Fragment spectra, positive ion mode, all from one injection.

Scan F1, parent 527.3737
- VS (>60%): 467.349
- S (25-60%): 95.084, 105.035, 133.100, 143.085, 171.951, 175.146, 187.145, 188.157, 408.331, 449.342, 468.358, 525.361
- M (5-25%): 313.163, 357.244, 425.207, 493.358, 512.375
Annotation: Best ion formula, uncertain: C33H51O5+. Retention time: 193 s.

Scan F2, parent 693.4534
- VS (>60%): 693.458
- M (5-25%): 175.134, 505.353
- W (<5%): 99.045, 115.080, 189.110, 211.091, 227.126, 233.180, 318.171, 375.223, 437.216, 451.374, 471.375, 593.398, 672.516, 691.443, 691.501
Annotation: Ion formula C37H66NaO10+; adduct and structure open. This ion alone may not settle the call. Retention time: 198 s.

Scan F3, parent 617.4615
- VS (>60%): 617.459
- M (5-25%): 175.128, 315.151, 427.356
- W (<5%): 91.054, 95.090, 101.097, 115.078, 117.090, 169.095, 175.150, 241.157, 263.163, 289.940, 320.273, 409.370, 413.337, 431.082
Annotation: Low-mass fragments fit 101.097 C6H13O+, 91.054 C7H7+. Possible markers: 91.054 (benzyl or tropylium). Retention time: 198 s.

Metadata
MS platform: maXis
Run type: blank
Data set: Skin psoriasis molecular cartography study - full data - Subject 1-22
